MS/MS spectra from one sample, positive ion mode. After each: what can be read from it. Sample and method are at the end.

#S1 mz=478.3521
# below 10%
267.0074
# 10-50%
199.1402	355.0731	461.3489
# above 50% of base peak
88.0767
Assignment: Tentative formulas, best first: C28H48NO5+ (54% of fragment height). Fragments with one fitting formula: 88.0767 C4H10NO+. RT 249 s.

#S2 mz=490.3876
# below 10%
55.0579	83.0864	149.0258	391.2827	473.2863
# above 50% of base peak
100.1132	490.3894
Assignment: Likely formula C30H51NO4 ([M+H]+, ion C30H52NO4+). RT 249 s.
Peak formulas, by exact mass: m/z 490.3894 C30H52NO4+ (precursor) | m/z 391.2827 C24H39O4+ | m/z 100.1132 C6H14N+ | m/z 83.0864 C6H11+

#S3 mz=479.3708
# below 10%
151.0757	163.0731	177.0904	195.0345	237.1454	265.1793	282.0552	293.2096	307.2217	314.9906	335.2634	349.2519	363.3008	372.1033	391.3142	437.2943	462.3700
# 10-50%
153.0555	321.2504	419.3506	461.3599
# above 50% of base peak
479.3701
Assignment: Losses from the precursor: H2O to 461.3599, C2H4O2 to 419.3506. Fragments with one fitting formula: 153.0555 C8H9O3+. RT 258 s.

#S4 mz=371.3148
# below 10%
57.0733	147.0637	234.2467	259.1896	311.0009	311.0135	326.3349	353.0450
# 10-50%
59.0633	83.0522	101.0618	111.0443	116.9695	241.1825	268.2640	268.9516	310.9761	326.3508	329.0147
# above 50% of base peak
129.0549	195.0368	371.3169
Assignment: Ion formula C22H43O4+; adduct and structure open. A better scan would help confirm this. RT 258 s.

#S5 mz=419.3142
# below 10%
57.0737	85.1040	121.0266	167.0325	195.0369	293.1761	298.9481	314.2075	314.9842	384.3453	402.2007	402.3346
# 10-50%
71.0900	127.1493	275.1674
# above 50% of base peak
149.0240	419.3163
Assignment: Likely formula C26H42O4 ([M+H]+, ion C26H43O4+). A better scan would help confirm this. RT 259 s.
Candidates for C26H42O4 [M+H]+, with the chance of each: Diisononyl phthalate, CC(C)CCCCCCOC(=O)c1ccccc1C(=O)OCCCCCCC(C)C: 0.10 | Bis(3,5,5-trimethylhexyl) phthalate, CC(CCOC(=O)c1ccccc1C(=O)OCCC(C)CC(C)(C)C)CC(C)(C)C: 0.07 | bis(4,6-dimethylheptyl) benzene-1,2-dicarboxylate, CC(C)CC(C)CCCOC(=O)c1ccccc1C(=O)OCCCC(C)CC(C)C: 0.06 | bis(4,5,5-trimethylhexyl) benzene-1,2-dicarboxylate, CC(CCCOC(=O)c1ccccc1C(=O)OCCCC(C)C(C)(C)C)C(C)(C)C: 0.04 | not listed: 0.73
Peak formulas, by exact mass: m/z 419.3163 C26H43O4+ (precursor) | m/z 293.1761 C17H25O4+ | m/z 149.0240 C8H5O3+ | m/z 127.1493 C9H19+

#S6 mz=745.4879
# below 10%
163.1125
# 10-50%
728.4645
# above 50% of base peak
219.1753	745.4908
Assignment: [M+NH4]+ of C44H61N3O6; best candidate, uncertain: CC(C)(C)c1cc(Cn2c(=O)n(Cc3cc(C(C)(C)C)c(O)c(C(C)(C)C)c3)c(=O)n(Cc3cc(C(C)(C)C)c(O)c(C(C)(C)C)c3)c2=O)ccc1O. RT 259 s.
Candidates for C44H61N3O6 [M+NH4]+, with the chance of each: CC(C)(C)c1cc(Cn2c(=O)n(Cc3cc(C(C)(C)C)c(O)c(C(C)(C)C)c3)c(=O)n(Cc3cc(C(C)(C)C)c(O)c(C(C)(C)C)c3)c2=O)ccc1O: 0.67 | not listed: 0.33
Peak formulas, by exact mass: m/z 745.4908 C44H65N4O6+ (precursor) | m/z 728.4645 C44H62N3O6+ | m/z 219.1753 C15H23O+ | m/z 163.1125 C11H15O+

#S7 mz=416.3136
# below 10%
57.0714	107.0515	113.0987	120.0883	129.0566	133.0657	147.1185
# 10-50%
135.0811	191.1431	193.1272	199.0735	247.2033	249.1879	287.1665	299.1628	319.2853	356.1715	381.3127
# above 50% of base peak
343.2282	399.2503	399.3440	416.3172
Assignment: Ion formula C26H42NO3+; adduct and structure open. A better scan would help confirm this. RT 268 s.

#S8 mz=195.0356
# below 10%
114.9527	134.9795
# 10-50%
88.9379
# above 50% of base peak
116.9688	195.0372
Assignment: Likely inorganic or metal-containing ion. RT 269 s.

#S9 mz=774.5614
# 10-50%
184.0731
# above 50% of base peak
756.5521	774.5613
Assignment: Likely the lipid PC 34:2;O (C42H80NO9P, [M+H]+). RT 270 s.
Peak formulas, by exact mass: m/z 774.5613 C42H81NO9P+ (precursor) | m/z 756.5521 C42H79NO8P+ | m/z 184.0731 C5H15NO4P+

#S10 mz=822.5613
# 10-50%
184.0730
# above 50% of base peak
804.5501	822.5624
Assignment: Likely the lipid PC 38:6;O (C46H80NO9P, [M+H]+). RT 270 s.
Peak formulas, by exact mass: m/z 822.5624 C46H81NO9P+ (precursor) | m/z 804.5501 C46H79NO8P+ | m/z 184.0730 C5H15NO4P+

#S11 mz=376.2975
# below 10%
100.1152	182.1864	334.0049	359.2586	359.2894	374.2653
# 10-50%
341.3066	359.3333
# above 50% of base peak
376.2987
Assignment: Ion formula probably C22H43KNO+. This ion alone may not settle the call. RT 277 s.

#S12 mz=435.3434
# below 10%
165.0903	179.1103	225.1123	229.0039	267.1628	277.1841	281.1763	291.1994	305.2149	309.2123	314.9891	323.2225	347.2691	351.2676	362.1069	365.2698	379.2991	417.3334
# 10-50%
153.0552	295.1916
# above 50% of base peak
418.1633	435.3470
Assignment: Ion formula probably C27H47O4+. A better scan would help confirm this. RT 277 s.

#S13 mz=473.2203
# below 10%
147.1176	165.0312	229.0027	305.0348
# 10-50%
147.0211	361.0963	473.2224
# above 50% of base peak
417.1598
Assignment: Tentative formulas, best first: C23H39O6P2+ (100% of fragment height). Losses from the precursor: C4H8 to 417.1598. RT 281 s.

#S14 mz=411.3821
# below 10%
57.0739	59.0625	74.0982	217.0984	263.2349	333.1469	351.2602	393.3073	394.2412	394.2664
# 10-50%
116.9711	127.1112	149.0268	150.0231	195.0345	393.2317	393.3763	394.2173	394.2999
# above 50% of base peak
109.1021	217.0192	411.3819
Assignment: Ion formula C26H51O3+; adduct and structure open. A better scan would help confirm this. RT 281 s.

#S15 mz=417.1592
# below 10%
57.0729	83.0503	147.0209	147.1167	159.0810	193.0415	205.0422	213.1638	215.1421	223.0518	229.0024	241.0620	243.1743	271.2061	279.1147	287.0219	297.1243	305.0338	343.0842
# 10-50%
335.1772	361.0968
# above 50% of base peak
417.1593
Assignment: [M+H]+ of C19H30O6P2; best candidate, uncertain: CC(C)(C)c1ccc(OP2OCC3(COP(O)OC3)CO2)c(C(C)(C)C)c1. RT 282 s.
Candidates for C19H30O6P2 [M+H]+, with the chance of each: CC(C)(C)c1ccc(OP2OCC3(COP(O)OC3)CO2)c(C(C)(C)C)c1: 0.53 | not listed: 0.47
Peak formulas, by exact mass: m/z 417.1593 C19H31O6P2+ (precursor) | m/z 361.0968 C15H23O6P2+ | m/z 335.1772 C19H28O3P+ | m/z 305.0338 C11H15O6P2+ | m/z 287.0219 C11H13O5P2+ | m/z 243.1743 C17H23O+ | m/z 229.0024 C5H11O6P2+ | m/z 223.0518 C11H12O3P+ | m/z 215.1421 C15H19O+ | m/z 213.1638 C16H21+ | m/z 159.0810 C11H11O+ | m/z 147.1167 C11H15+ | m/z 147.0209 C5H8O3P+ | m/z 83.0503 C5H7O+

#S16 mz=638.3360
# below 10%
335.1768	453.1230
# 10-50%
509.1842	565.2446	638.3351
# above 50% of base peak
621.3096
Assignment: Ion formula probably C33H54NO7P2+. RT 282 s.
Candidates for C33H50O7P2 [M+NH4]+, with the chance of each: CC(C)(C)c1ccc(OP2OCC3(CO2)COP(=O)(Oc2ccc(C(C)(C)C)cc2C(C)(C)C)OC3)c(C(C)(C)C)c1: 0.39 | not listed: 0.61
Peak formulas, by exact mass: m/z 638.3351 C33H54NO7P2+ (precursor) | m/z 621.3096 C33H51O7P2+ | m/z 509.1842 C25H35O7P2+ | m/z 453.1230 C21H27O7P2+

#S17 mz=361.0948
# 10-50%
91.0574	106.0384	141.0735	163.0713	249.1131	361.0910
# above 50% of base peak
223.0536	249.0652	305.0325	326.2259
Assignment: Tentative formulas, best first: C16H17N4O4S+ (88% of fragment height). Losses from the precursor: C4H8 to 305.0325. RT 284 s.

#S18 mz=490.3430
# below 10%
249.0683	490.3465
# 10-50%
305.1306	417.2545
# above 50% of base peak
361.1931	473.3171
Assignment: Ion formula probably C29H49NO3P+. Likely class: Benzene and substituted derivatives. RT 285 s.
Candidates for C29H45O3P [M+NH4]+, with the chance of each: bis(2,4-ditert-butylphenyl) methyl phosphite, COP(Oc1ccc(C(C)(C)C)cc1C(C)(C)C)Oc1ccc(C(C)(C)C)cc1C(C)(C)C: 0.30 | CC(C)(C)c1ccc(OP(C)(=O)Oc2ccc(C(C)(C)C)cc2C(C)(C)C)c(C(C)(C)C)c1: 0.11 | not listed: 0.59
Peak formulas, by exact mass: m/z 490.3465 C29H49NO3P+ (precursor) | m/z 473.3171 C29H46O3P+ | m/z 417.2545 C25H38O3P+ | m/z 361.1931 C21H30O3P+ | m/z 305.1306 C17H22O3P+ | m/z 249.0683 C13H14O3P+

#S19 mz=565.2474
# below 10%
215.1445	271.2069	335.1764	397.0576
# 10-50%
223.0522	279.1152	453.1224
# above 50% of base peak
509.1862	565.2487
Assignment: Ion formula probably C29H43O7P2+. RT 289 s.
Peak formulas, by exact mass: m/z 565.2487 C29H43O7P2+ (precursor) | m/z 509.1862 C25H35O7P2+ | m/z 453.1224 C21H27O7P2+ | m/z 279.1152 C15H20O3P+ | m/z 271.2069 C19H27O+ | m/z 223.0522 C11H12O3P+

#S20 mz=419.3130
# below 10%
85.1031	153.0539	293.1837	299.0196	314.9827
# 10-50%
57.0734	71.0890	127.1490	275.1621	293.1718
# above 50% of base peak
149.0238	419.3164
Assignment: Ion formula probably C26H43O4+. This spectrum alone may not be enough to confirm it. RT 299 s.
Peak formulas, by exact mass: m/z 419.3164 C26H43O4+ (precursor) | m/z 153.0539 C8H9O3+ | m/z 149.0238 C8H5O3+ | m/z 127.1490 C9H19+

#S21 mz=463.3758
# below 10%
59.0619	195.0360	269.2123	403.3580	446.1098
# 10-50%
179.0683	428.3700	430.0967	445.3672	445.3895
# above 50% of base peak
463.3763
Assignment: Ion formula probably C29H51O4+. A better scan would help confirm this. RT 300 s.

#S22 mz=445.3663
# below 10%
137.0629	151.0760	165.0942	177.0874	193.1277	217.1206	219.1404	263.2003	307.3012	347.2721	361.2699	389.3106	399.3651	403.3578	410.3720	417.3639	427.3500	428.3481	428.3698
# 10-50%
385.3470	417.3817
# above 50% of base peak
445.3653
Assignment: Ion formula probably C29H49O3+. RT 302 s.

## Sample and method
Source: Homo sapiens
Run details: time: baseline; method: positive mode; material: serum; clinical group: no significant arthralgia, stayed on therapy; treatment: before aromatase inhibitor therapy
Dataset: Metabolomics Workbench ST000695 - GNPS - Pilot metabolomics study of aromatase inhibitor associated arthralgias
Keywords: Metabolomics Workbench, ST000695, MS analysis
